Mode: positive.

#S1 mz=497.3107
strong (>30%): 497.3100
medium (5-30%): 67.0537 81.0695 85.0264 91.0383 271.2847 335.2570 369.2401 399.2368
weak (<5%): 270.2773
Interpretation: Ion formula probably C27H45O8+. (p = 0.82). RT = 118 s.
Fragment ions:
- m/z 67.0537 C5H7+
- m/z 81.0695 C6H9+
- m/z 91.0383 C3H7O3+
- m/z 335.2570 C21H35O3+
- m/z 369.2401 C24H33O3+
- m/z 399.2368 C21H35O7+ (C6H10O lost)
- m/z 497.3100 precursor
Chance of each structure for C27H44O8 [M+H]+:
- COC(=O)C1(C)CCCC2(C)C3CCC4C(COC5OC(CO)C(O)C(O)C5O)CC4C3CCC12, p=0.15
- C=CC(=O)OCC(O)COC1CCC(C(C)(C)C2CCC(OCC(O)COC(=O)C=C)CC2)CC1, p=0.07
- CC12CCC(=O)CC1CCC1C2CCC2(C)C(OCCOC3OC(CO)C(O)C(O)C3O)CCC12, p=0.04
- something else, p=0.74

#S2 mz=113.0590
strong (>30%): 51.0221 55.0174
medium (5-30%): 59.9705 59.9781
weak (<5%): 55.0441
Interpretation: C6H9O2+; most likely C6H8O2 as [M+H]+. No structure assigned. (p = 0.71). RT = 122 s.
Fragment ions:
- m/z 51.0221 C4H3+ (C2H6O2 lost)
- m/z 55.0174 C3H3O+ (C3H6O lost)

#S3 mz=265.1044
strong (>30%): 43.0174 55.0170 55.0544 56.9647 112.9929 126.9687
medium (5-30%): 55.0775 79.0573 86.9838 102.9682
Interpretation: Ion formula probably C12H18NaO5+. This scan alone may not settle the call. Some main peaks are unassigned, so the spectrum may be mixed. RT = 122 s

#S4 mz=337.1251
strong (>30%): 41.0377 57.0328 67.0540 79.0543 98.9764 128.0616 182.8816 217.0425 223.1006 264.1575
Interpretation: The ion is C15H22NaO7+. This scan alone may not settle the call. Some main peaks are unassigned, so the spectrum may be mixed. RT = 126 s

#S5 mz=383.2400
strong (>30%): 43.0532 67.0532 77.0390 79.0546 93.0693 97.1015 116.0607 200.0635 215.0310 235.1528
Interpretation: Ion formula probably C19H36NaO6+. This ion alone may not settle the call. (p = 0.89). RT = 125 s.
Fragment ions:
- m/z 43.0532 C3H7+
- m/z 67.0532 C5H7+
- m/z 77.0390 C6H5+
- m/z 79.0546 C6H7+
- m/z 93.0693 C7H9+
- m/z 97.1015 C7H13+
- m/z 116.0607 C9H8+•
- m/z 235.1528 C11H23O5+

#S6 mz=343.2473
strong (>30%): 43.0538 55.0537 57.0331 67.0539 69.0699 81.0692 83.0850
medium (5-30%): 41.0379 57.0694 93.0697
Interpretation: C19H35O5+; most likely C19H34O5 as [M+H]+. No structure assigned. This scan alone may not settle the call. (p = 0.83). RT = 125 s.
Fragment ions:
- m/z 41.0379 C3H5+
- m/z 43.0538 C3H7+
- m/z 55.0537 C4H7+
- m/z 57.0331 C3H5O+
- m/z 57.0694 C4H9+
- m/z 67.0539 C5H7+
- m/z 69.0699 C5H9+
- m/z 81.0692 C6H9+
- m/z 83.0850 C6H11+
- m/z 93.0697 C7H9+

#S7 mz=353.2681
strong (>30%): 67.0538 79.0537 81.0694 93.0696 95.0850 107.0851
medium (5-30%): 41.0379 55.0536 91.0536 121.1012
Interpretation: Likely the lipid MG 18:3 (C21H36O4, [M+H]+). (p = 0.78). RT = 121 s.
Fragment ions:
- m/z 41.0379 C3H5+
- m/z 55.0536 C4H7+
- m/z 67.0538 C5H7+
- m/z 79.0537 C6H7+
- m/z 81.0694 C6H9+
- m/z 91.0536 C7H7+
- m/z 93.0696 C7H9+
- m/z 95.0850 C7H11+
- m/z 107.0851 C8H11+
- m/z 121.1012 C9H13+

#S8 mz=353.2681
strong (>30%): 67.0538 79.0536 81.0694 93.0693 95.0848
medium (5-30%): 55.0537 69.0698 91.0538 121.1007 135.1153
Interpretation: Likely the lipid MG 18:3 (C21H36O4, [M+H]+). (p = 0.78). RT = 118 s.
Fragment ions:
- m/z 55.0537 C4H7+
- m/z 67.0538 C5H7+
- m/z 69.0698 C5H9+
- m/z 79.0536 C6H7+
- m/z 81.0694 C6H9+
- m/z 91.0538 C7H7+
- m/z 93.0693 C7H9+
- m/z 95.0848 C7H11+
- m/z 121.1007 C9H13+
- m/z 135.1153 C10H15+

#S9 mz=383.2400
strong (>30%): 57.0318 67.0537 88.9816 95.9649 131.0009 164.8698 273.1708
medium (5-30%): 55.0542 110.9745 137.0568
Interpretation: A weak lead: MG 16:1;O2, C19H36O6, [M+Na]+. This ion alone may not settle the call. (p = 0.56). RT = 127 s.
Fragment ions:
- m/z 55.0542 C4H7+
- m/z 67.0537 C5H7+
- m/z 137.0568 C6H10NaO2+
- m/z 273.1708 C14H25O5+

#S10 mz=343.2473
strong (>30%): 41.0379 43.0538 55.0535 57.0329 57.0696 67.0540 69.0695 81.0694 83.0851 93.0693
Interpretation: C19H35O5+; most likely C19H34O5 as [M+H]+. No structure assigned. This scan alone may not settle the call. (p = 0.83). RT = 128 s.
Fragment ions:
- m/z 41.0379 C3H5+
- m/z 43.0538 C3H7+
- m/z 55.0535 C4H7+
- m/z 57.0329 C3H5O+
- m/z 57.0696 C4H9+
- m/z 67.0540 C5H7+
- m/z 69.0695 C5H9+
- m/z 81.0694 C6H9+
- m/z 83.0851 C6H11+
- m/z 93.0693 C7H9+

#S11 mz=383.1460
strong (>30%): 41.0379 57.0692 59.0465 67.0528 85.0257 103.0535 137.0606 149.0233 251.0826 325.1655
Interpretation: Ion formula probably C20H24NaO6+. (p = 0.74). RT = 129 s.
Fragment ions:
- m/z 41.0379 C3H5+
- m/z 57.0692 C4H9+
- m/z 85.0257 C2H6NaO2+
- m/z 103.0535 C8H7+
- m/z 149.0233 C8H5O3+

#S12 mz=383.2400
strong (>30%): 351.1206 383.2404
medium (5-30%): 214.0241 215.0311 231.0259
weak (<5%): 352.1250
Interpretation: Ion formula probably C19H36NaO6+. This ion alone may not settle the call. Some main peaks are unassigned, so the spectrum may be mixed. RT = 125 s

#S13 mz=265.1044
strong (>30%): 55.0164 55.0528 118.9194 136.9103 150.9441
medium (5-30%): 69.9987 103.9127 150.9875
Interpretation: Ion formula probably C12H18NaO5+. This scan alone may not settle the call. Some main peaks are unassigned, so the spectrum may be mixed. RT = 124 s

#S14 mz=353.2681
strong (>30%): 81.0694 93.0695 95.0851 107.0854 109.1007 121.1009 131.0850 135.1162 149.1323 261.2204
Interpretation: A weak lead: MG 18:3, C21H36O4, [M+H]+. (p = 0.57). RT = 123 s.
Fragment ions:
- m/z 81.0694 C6H9+
- m/z 93.0695 C7H9+
- m/z 95.0851 C7H11+
- m/z 107.0854 C8H11+
- m/z 109.1007 C8H13+
- m/z 121.1009 C9H13+
- m/z 131.0850 C10H11+
- m/z 135.1162 C10H15+
- m/z 149.1323 C11H17+
- m/z 261.2204 C18H29O+ (C3H8O3 lost)

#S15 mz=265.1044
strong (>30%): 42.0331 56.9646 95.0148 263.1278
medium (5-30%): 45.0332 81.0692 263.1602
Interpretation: Ion formula probably C12H18NaO5+. This scan alone may not settle the call. Some main peaks are unassigned, so the spectrum may be mixed. RT = 126 s

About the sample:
Organism or sample type: Thapsia garganica
Preparation in this study: Tissues snap frozen, stored at -20C, extracted and analysed by LC-MS on an Agilent 6545 Q-TOF.
Data set: Thapsia Chemical Defense
Accession: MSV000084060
